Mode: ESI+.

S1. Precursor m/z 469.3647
57.0704:206 C4H9+
58.0417:59
71.0858:218 C5H11+
73.0287:126 C3H5O2+
73.0650:72 C4H9O+
80.0546:73
83.0856:48 C6H11+
85.1013:104 C6H13+
87.0439:107 C4H7O2+
89.0597:999
90.9768:75
93.0699:45 C7H9+
96.9498:49
102.0676:103
105.0700:144 C8H9+
109.1015:51 C8H13+
121.0652:80 C8H9O+
124.9342:46
131.0017:41
133.0862:556
155.1067:89 C9H15O2+
177.1124:195
187.0369:404 C9H8NaO3+
188.0403:53
199.1253:100
210.9023:50
221.1387:58
233.7977:40
238.1708:44
266.9199:55
283.1744:85
324.7026:48
386.3393:48
393.6703:49
464.5690:51
469.3648:497 C29H50NaO3+ (precursor)
Identity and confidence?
Ion formula probably C29H50NaO3+. Another ion of the same compound would help confirm this. (p = 0.61). Eluted at 7.0 min.

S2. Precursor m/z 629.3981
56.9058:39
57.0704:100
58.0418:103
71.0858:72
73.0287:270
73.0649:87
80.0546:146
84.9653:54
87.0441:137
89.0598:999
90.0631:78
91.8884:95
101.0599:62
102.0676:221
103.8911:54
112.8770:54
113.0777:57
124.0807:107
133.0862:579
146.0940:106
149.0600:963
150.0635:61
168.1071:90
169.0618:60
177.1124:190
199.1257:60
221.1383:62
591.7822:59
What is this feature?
By mass alone: 133.0862 C6H13O3+, 101.0599 C5H9O2+, 89.0598 C4H9O2+, 87.0441 C4H7O2+, 73.0649 C4H9O+, 73.0287 C3H5O2+, 71.0858 C5H11+, 57.0704 C4H9+. Often a marker: 133.0862 (polyethylene glycol unit), 89.0598 (polyethylene glycol unit); isomers are possible. Eluted at 7.2 min.

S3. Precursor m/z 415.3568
57.0703:24
67.0546:17
69.0701:19
71.0858:16
73.0288:17
81.0700:17
83.0857:25
89.0597:42
90.9767:16
95.0856:28
97.1013:20
109.1013:14
111.1170:18
119.0859:93 C9H11+
123.0808:18
133.0864:20
135.0807:28
144.9985:16
149.0962:16
150.0677:160 C9H10O2+•
151.0756:999 C9H11O2+
152.0788:51
152.0835:54
163.1119:15
164.0832:29
165.0913:18
173.0961:19
177.0912:63 C11H13O2+
191.1071:245 C12H15O2+
192.1102:26
205.1225:45 C13H17O2+
255.2107:21
273.2216:56 C19H29O+
280.2931:15
308.8958:15
415.3548:19 C28H47O2+ (precursor)
Identity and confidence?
Ion formula probably C28H47O2+. Class: Prenol lipids. (p = 0.87). Eluted at 7.2 min.
Possible structures for C28H46O2 [M+H]+ (probability): CC(C)=CCCC(C)CCCC(C)CCCC1(C)CCc2cc(O)c(C)c(C)c2O1: 25%; CC(C)=CCCC(C)CCCC(C)CCCC1(C)CCc2c(C)c(O)cc(C)c2O1: 13%; something else: 62%

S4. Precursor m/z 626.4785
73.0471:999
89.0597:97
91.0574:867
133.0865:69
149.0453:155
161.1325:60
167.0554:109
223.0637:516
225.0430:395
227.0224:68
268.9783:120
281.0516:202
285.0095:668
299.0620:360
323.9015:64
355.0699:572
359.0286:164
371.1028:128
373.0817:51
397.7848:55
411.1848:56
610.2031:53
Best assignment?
By mass alone: 161.1325 C12H17+, 133.0865 C6H13O3+, 89.0597 C4H9O2+. Eluted at 7.3 min.

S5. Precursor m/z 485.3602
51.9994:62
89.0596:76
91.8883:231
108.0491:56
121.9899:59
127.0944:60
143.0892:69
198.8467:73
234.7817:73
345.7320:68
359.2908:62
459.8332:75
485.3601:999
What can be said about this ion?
Composition C29H50NaO4+; not identified further. Another ion of the same compound would help confirm this. Eluted at 7.7 min.

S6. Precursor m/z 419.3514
57.0703:70 C4H9+
71.0857:119 C5H11+
80.9480:35
85.1013:75 C6H13+
90.0889:24
91.8893:47
141.0551:82 C7H9O3+
149.0235:205
151.9153:27
153.0547:999 C8H9O3+
154.0583:92
170.1217:23
264.1527:27
279.2156:23
419.3516:201 C27H47O3+ (precursor)
What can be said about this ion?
C27H47O3+; most likely C27H46O3 as [M+H]+. No structure assigned. (p = 0.86). Eluted at 8.2 min.
Possible structures for C27H46O3 [M+H]+ (probability): CCCCCCCCCCCCCCCCCCCCC1=CC(=O)C=C(OC)C1=O (in silico): 8%; COc1c(O)cc(O)cc1CCC(C)CCCC(C)CCCC(C)CCC=C(C)C: 4%; something else: 88%

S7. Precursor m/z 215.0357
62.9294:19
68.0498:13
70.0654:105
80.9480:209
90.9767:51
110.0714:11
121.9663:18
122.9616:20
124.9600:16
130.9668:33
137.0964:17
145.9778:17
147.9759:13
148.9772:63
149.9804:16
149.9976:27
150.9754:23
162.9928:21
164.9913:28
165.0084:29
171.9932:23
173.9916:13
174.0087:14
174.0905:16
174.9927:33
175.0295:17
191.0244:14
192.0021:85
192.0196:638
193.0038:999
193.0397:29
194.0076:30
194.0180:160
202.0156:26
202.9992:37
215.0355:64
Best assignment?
Likely iron adduct ion: FeC6H13N3O2+. (p = 0.86). Eluted at 8.2 min.

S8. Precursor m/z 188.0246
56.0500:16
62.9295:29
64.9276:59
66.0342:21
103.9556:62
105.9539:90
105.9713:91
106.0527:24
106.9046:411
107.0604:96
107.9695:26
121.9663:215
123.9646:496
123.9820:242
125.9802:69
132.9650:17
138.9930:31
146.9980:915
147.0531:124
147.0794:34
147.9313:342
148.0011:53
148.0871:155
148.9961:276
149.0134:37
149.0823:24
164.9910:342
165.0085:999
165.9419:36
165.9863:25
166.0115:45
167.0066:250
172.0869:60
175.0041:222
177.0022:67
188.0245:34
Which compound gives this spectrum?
Likely iron adduct ion: FeC5H12N2O2+. (p = 0.65). Eluted at 8.3 min.

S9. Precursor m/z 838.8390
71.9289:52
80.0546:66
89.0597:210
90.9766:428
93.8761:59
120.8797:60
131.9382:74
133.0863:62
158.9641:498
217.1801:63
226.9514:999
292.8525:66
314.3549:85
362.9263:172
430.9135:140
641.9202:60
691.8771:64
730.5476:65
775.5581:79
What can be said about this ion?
By mass alone: 133.0863 C6H13O3+, 89.0597 C4H9O2+. Often a marker: 89.0597 (polyethylene glycol unit); isomers are possible. Eluted at 8.3 min.

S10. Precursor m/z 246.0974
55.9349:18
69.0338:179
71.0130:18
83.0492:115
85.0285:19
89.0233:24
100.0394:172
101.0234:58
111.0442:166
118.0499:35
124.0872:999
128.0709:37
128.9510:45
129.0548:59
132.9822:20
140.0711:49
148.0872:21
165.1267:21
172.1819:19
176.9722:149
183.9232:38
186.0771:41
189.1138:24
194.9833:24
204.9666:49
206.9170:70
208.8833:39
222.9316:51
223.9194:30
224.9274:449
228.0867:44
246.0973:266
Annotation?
Mass differences fit C6H10O4 to 100.0394. By mass alone: 129.0548 C6H9O3+, 124.0872 C6H10N3+, 111.0442 C6H7O2+, 101.0234 C4H5O3+, 100.0394 C4H6NO2+, 83.0492 C5H7O+, 69.0338 C4H5O+. Eluted at 8.6 min.

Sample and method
Source: Homo sapiens
Instrument: Q Exactive
Study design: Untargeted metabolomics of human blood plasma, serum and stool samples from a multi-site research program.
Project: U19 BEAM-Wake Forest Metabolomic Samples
